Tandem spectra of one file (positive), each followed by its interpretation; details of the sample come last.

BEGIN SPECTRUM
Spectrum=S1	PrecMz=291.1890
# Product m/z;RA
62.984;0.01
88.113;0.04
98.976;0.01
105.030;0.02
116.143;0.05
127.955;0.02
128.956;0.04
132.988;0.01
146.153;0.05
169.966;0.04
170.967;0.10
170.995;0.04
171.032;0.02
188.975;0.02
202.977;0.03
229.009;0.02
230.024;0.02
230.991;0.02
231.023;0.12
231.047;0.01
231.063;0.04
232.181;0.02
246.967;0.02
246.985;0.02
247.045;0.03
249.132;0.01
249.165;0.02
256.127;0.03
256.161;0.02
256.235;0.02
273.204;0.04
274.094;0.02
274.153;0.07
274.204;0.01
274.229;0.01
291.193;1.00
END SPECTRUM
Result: Fragments with one fitting formula: 146.153 C8H20NO+, 116.143 C7H18N+, 88.113 C5H14N+. Observed at 16.5 min.

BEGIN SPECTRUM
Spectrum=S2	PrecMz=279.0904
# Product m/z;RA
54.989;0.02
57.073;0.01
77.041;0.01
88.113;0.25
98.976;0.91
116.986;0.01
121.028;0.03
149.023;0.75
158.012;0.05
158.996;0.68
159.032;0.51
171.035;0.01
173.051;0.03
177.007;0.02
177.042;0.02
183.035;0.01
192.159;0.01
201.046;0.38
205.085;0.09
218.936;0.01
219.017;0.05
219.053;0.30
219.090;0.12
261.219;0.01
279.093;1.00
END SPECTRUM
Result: Likely metal adduct ion. Estimated probability 0.56. Observed at 16.7 min.

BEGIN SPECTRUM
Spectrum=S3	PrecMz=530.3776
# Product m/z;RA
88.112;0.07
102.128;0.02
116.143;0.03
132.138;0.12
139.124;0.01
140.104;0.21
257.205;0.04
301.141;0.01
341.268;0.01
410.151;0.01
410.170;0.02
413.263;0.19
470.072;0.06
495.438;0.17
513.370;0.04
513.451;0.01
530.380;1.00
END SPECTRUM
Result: Fragments with one fitting formula: 132.138 C7H18NO+, 116.143 C7H18N+, 102.128 C6H16N+, 88.112 C5H14N+. Observed at 17.0 min.

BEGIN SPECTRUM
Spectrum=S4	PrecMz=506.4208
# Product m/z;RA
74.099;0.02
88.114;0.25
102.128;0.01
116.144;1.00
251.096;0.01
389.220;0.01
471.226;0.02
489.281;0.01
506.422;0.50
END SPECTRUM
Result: Fragments with one fitting formula: 116.144 C7H18N+. Ranked ion formulas (unconfirmed): C31H56NO4+ (50% of fragment height). If right, neutral C31H55NO4, [M+H]+. Observed at 17.3 min.

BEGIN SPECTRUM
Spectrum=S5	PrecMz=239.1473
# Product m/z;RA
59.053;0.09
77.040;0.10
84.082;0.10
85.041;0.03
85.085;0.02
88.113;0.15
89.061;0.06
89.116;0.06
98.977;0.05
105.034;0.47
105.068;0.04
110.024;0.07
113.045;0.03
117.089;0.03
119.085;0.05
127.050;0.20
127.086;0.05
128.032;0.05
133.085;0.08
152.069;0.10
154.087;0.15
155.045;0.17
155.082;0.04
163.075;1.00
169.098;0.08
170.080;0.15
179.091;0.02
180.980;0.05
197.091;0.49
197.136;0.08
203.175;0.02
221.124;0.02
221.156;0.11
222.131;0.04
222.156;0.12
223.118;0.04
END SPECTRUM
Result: Unknown. Observed at 17.9 min.

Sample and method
Run type: pooled QC
Dataset: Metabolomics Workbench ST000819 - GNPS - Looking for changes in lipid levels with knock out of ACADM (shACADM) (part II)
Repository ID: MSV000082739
